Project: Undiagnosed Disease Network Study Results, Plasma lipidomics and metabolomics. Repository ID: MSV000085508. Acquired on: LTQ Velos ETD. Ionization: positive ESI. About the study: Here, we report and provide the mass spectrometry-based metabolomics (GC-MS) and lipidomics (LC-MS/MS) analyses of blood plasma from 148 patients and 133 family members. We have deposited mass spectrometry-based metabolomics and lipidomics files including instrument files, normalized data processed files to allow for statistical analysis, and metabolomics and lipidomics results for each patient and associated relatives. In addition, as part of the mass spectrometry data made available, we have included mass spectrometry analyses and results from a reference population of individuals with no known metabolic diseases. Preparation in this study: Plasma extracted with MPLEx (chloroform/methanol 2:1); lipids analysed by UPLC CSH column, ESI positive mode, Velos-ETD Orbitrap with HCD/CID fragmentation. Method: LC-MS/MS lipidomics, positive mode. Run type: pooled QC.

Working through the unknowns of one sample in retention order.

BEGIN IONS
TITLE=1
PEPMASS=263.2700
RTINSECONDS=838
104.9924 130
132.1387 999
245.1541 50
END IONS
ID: Ion formula probably C14H35N2O2+. (p = 0.74).
Assigned peaks: 132.1387 C7H18NO+

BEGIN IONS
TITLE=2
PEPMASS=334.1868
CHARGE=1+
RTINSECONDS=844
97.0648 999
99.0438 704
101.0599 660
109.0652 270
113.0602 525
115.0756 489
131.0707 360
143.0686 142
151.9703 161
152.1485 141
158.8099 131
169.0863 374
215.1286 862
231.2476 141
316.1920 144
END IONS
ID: Ion formula probably C15H28NO7+. The call may need more than this one scan. (p = 0.81).
Assigned peaks: 215.1286 C11H19O4+ | 169.0863 C9H13O3+ | 131.0707 C6H11O3+ | 115.0756 C6H11O2+ | 113.0602 C6H9O2+ | 109.0652 C7H9O+ | 101.0599 C5H9O2+ | 99.0438 C5H7O2+ | 97.0648 C6H9O+

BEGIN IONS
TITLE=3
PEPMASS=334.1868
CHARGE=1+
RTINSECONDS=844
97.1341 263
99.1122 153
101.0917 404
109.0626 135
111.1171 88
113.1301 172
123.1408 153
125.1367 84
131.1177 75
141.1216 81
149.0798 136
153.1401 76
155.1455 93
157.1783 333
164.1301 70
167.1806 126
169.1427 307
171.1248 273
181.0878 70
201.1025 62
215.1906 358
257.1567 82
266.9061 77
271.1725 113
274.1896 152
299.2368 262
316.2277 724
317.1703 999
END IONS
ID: By mass alone: 111.1171 C8H15+. Formula: undetermined. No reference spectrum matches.

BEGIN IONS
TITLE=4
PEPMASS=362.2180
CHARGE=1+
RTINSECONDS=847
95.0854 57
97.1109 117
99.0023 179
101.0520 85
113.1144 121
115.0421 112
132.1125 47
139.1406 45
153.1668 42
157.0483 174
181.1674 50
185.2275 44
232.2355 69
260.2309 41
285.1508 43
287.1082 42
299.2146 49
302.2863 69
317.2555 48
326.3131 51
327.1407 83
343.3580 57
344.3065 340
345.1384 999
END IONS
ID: Ion formula C17H32NO7+; adduct and structure open. A better scan would help confirm this. Much of the strong signal is not assigned to this ion.

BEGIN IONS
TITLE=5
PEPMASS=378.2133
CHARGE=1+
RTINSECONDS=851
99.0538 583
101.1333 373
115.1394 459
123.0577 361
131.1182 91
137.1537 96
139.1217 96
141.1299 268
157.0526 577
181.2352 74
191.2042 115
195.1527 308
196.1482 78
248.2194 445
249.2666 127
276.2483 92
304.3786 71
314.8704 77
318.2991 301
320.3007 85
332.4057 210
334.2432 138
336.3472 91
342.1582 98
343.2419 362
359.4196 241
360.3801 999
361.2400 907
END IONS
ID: By mass alone: 131.1182 C6H15N2O+, 101.1333 C7H17+. Formula: undetermined. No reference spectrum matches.

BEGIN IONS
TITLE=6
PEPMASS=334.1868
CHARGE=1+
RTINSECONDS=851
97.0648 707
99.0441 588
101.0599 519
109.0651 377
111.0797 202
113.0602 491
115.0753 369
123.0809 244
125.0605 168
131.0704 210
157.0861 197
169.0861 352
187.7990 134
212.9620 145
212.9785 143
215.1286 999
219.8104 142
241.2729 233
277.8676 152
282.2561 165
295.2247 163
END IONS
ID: Ion formula probably C15H28NO7+. The call may need more than this one scan. (p = 0.80).
Assigned peaks: 215.1286 C11H19O4+ | 169.0861 C9H13O3+ | 157.0861 C8H13O3+ | 131.0704 C6H11O3+ | 125.0605 C7H9O2+ | 123.0809 C8H11O+ | 115.0753 C6H11O2+ | 113.0602 C6H9O2+ | 111.0797 C7H11O+ | 109.0651 C7H9O+ | 101.0599 C5H9O2+ | 99.0441 C5H7O2+ | 97.0648 C6H9O+

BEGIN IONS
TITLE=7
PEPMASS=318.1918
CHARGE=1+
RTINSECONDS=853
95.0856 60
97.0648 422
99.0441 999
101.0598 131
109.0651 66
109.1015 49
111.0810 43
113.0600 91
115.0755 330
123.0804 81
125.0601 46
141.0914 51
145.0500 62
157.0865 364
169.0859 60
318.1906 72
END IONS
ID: C15H28NO6+; most likely C15H24O6 as [M+NH4]+. No structure assigned. (p = 0.87).
Ranked candidates for C15H24O6 [M+NH4]+: CC=COC1C(C2COC(C)(C)O2)OC2OC(C)(C)OC21: 0.11 | something else: 0.89
Assigned peaks: 318.1906 C15H28NO6+ precursor | 169.0859 C9H13O3+ | 157.0865 C8H13O3+ | 145.0500 C6H9O4+ | 141.0914 C8H13O2+ | 125.0601 C7H9O2+ | 123.0804 C8H11O+ | 115.0755 C6H11O2+ | 113.0600 C6H9O2+ | 111.0810 C7H11O+ | 109.1015 C8H13+ | 109.0651 C7H9O+ | 101.0598 C5H9O2+ | 99.0441 C5H7O2+ | 97.0648 C6H9O+ | 95.0856 C7H11+

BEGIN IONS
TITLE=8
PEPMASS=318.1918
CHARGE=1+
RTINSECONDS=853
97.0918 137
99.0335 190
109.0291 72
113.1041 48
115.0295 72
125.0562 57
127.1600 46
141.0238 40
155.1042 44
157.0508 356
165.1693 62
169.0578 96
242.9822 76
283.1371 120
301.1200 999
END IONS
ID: Ion formula C15H28NO6+; adduct and structure open. A better scan would help confirm this. Much of the strong signal is not assigned to this ion.

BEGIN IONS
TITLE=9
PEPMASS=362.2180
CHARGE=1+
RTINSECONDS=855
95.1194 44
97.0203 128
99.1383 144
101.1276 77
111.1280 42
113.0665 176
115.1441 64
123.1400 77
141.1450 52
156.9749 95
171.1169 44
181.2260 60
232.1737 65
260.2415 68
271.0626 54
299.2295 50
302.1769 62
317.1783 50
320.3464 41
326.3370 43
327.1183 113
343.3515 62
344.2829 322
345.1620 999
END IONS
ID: Ion formula C17H32NO7+; adduct and structure open. A better scan would help confirm this. Much of the strong signal is not assigned to this ion.

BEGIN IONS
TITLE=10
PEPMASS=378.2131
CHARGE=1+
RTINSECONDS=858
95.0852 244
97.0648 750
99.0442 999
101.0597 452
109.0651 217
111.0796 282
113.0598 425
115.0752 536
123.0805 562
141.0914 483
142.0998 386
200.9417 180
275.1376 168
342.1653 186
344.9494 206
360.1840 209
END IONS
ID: Ion formula probably C17H32NO8+. The call may need more than this one scan. (p = 0.56).
Assigned peaks: 141.0914 C8H13O2+ | 123.0805 C8H11O+ | 115.0752 C6H11O2+ | 113.0598 C6H9O2+ | 109.0651 C7H9O+ | 101.0597 C5H9O2+ | 99.0442 C5H7O2+ | 97.0648 C6H9O+ | 95.0852 C7H11+

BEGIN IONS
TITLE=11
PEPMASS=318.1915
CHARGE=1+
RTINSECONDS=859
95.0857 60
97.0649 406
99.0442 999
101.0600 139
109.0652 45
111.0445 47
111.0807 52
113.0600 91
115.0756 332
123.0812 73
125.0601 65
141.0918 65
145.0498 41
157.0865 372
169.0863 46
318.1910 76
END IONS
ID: C15H28NO6+; most likely C15H24O6 as [M+NH4]+. No structure assigned. (p = 0.88).
Ranked candidates for C15H24O6 [M+NH4]+: CC=COC1C(C2COC(C)(C)O2)OC2OC(C)(C)OC21: 0.11 | something else: 0.89
Assigned peaks: 318.1910 C15H28NO6+ precursor | 169.0863 C9H13O3+ | 157.0865 C8H13O3+ | 145.0498 C6H9O4+ | 141.0918 C8H13O2+ | 125.0601 C7H9O2+ | 123.0812 C8H11O+ | 115.0756 C6H11O2+ | 113.0600 C6H9O2+ | 111.0807 C7H11O+ | 111.0445 C6H7O2+ | 109.0652 C7H9O+ | 101.0600 C5H9O2+ | 99.0442 C5H7O2+ | 97.0649 C6H9O+ | 95.0857 C7H11+

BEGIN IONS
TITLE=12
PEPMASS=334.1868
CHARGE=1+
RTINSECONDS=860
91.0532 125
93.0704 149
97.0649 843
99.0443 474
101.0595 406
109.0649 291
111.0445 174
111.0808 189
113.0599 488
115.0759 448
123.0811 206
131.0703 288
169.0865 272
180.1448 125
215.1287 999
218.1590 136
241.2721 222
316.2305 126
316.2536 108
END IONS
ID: Ion formula probably C15H28NO7+. The call may need more than this one scan. (p = 0.81).
Assigned peaks: 215.1287 C11H19O4+ | 169.0865 C9H13O3+ | 131.0703 C6H11O3+ | 123.0811 C8H11O+ | 115.0759 C6H11O2+ | 113.0599 C6H9O2+ | 111.0808 C7H11O+ | 111.0445 C6H7O2+ | 109.0649 C7H9O+ | 101.0595 C5H9O2+ | 99.0443 C5H7O2+ | 97.0649 C6H9O+ | 93.0704 C7H9+

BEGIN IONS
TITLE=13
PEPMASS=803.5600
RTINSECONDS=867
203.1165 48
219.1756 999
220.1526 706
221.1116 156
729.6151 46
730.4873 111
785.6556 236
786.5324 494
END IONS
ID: [M+NH4]+ of C48H69N3O6; a weak lead is Irganox 3114, CC(C)(C)c1cc(Cn2c(=O)n(Cc3cc(C(C)(C)C)c(O)c(C(C)(C)C)c3)c(=O)n(Cc3cc(C(C)(C)C)c(O)c(C(C)(C)C)c3)c2=O)cc(C(C)(C)C)c1O or something close to it. What was isolated is the M+2 isotope of that ion. (p = 0.60)

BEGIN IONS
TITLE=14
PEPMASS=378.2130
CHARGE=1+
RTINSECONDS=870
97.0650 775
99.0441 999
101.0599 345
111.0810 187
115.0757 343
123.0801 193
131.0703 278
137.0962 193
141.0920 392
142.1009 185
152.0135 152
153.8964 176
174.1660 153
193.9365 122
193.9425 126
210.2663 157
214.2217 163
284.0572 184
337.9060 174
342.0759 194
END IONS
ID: Ion formula probably C17H32NO8+. The call may need more than this one scan. (p = 0.55).
Assigned peaks: 141.0920 C8H13O2+ | 137.0962 C9H13O+ | 131.0703 C6H11O3+ | 123.0801 C8H11O+ | 115.0757 C6H11O2+ | 111.0810 C7H11O+ | 101.0599 C5H9O2+ | 99.0441 C5H7O2+ | 97.0650 C6H9O+

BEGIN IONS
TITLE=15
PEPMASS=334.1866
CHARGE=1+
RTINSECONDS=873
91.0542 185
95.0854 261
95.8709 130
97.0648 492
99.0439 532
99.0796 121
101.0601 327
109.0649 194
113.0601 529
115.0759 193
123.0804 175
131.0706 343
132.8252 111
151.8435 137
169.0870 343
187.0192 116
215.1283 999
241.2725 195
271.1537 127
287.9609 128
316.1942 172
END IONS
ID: Ion formula probably C15H28NO7+. The call may need more than this one scan. (p = 0.82).
Assigned peaks: 271.1537 C14H23O5+ | 215.1283 C11H19O4+ | 169.0870 C9H13O3+ | 131.0706 C6H11O3+ | 123.0804 C8H11O+ | 115.0759 C6H11O2+ | 113.0601 C6H9O2+ | 109.0649 C7H9O+ | 101.0601 C5H9O2+ | 99.0439 C5H7O2+ | 97.0648 C6H9O+ | 95.0854 C7H11+ | 91.0542 C7H7+

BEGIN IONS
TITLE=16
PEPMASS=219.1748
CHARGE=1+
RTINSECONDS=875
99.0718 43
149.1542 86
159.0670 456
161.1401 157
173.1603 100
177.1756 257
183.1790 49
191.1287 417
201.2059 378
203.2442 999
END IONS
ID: Ion formula probably C15H23O+. A better scan would help confirm this. Much of the strong signal is not assigned to this ion.

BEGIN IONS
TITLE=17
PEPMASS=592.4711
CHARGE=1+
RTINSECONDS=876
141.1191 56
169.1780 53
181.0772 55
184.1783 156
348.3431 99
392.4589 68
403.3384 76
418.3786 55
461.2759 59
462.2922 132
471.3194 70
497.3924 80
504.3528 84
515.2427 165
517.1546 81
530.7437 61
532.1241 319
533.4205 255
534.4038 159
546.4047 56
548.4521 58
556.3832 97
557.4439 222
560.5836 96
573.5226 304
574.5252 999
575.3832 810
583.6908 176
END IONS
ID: Ion formula C32H67NO6P+; adduct and structure open. A better scan would help confirm this.

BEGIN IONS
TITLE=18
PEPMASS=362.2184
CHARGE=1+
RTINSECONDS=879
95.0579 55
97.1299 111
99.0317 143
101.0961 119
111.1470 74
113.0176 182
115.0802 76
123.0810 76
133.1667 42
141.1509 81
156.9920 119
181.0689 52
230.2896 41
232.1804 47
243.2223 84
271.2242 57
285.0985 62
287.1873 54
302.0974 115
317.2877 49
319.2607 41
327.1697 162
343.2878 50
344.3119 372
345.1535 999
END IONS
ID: Ion formula C17H32NO7+; adduct and structure open. A better scan would help confirm this.

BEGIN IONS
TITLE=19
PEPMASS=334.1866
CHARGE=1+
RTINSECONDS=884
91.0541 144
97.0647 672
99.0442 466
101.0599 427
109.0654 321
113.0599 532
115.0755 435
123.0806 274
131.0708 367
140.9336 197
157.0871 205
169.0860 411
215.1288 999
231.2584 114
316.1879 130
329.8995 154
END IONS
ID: Ion formula probably C15H28NO7+. The call may need more than this one scan. (p = 0.81).
Assigned peaks: 215.1288 C11H19O4+ | 169.0860 C9H13O3+ | 157.0871 C8H13O3+ | 131.0708 C6H11O3+ | 123.0806 C8H11O+ | 115.0755 C6H11O2+ | 113.0599 C6H9O2+ | 109.0654 C7H9O+ | 101.0599 C5H9O2+ | 99.0442 C5H7O2+ | 97.0647 C6H9O+ | 91.0541 C7H7+
